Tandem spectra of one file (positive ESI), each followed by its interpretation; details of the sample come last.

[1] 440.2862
high at m/z 117.0547 [C5H9O3+].
mid at m/z 115.0753 [C6H11O2+],161.0813 [C7H13O4+],183.1381 [C11H19O2+],391.1764,422.2537.
low at m/z 81.0699 [C6H9+],203.1067 [C13H15O2+],295.1544,345.1700.
Best ion formula, uncertain: C20H42NO9+. Retention time: 499 s.

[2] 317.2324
high at m/z 93.0701 [C7H9+],95.0856 [C7H11+],105.0700 [C8H9+],107.0855 [C8H11+],109.1013 [C8H13+],119.0857 [C9H11+],121.1012 [C9H13+],133.1013 [C10H13+],299.1646,299.2007.
C17H33O5+; most likely C17H32O5 as [M+H]+. No structure assigned. This scan alone may not settle the call. Retention time: 500 s.

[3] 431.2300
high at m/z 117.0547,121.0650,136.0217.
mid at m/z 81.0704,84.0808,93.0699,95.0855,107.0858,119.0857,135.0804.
By mass alone: 135.0804 C9H11O+, 121.0650 C8H9O+, 119.0857 C9H11+, 117.0547 C5H9O3+, 107.0858 C8H11+, 95.0855 C7H11+, 93.0699 C7H9+, 84.0808 C5H10N+, 81.0704 C6H9+. No confident formula. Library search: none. Retention time: 494 s.

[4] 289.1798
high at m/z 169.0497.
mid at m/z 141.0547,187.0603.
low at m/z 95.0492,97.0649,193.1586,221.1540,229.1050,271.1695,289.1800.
Composition C18H25O3+; not identified further. This scan alone may not settle the call. Some main peaks are unassigned, so the spectrum may be mixed. Retention time: 498 s.

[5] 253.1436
high at m/z 98.9843,207.1382 [C13H19O2+],253.1433 [C14H21O4+ (precursor)].
mid at m/z 109.0649 [C7H9O+],133.1013 [C10H13+],179.0705 [C10H11O3+],193.1225 [C12H17O2+],197.0809 [C10H13O4+],221.1534,235.1329 [C14H19O3+].
C14H21O4+; most likely C14H20O4 as [M+H]+. No structure assigned. Retention time: 489 s.

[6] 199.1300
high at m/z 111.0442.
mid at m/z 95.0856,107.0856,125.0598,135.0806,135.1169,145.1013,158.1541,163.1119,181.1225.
By mass alone: 125.0598 C7H9O2+. No confident formula. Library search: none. Retention time: 487 s.

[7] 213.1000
high at m/z 94.0653 [C6H8N+].
mid at m/z 79.0545 [C6H7+],81.0701 [C6H9+],93.0700 [C7H9+],99.0804,107.0856,149.1326,153.0549,195.1384,213.1027 [C13H13N2O+ (precursor)].
C13H13N2O+; most likely C13H12N2O as [M+H]+. No structure assigned. Retention time: 497 s.

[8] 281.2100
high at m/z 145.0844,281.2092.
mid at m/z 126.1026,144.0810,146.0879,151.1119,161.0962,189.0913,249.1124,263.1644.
By mass alone: 151.1119 C10H15O+, 126.1026 C6H12N3+. No confident formula. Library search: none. Retention time: 499 s.

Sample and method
Source given for the study: environmental samples
MS platform: Q Exactive
Preparation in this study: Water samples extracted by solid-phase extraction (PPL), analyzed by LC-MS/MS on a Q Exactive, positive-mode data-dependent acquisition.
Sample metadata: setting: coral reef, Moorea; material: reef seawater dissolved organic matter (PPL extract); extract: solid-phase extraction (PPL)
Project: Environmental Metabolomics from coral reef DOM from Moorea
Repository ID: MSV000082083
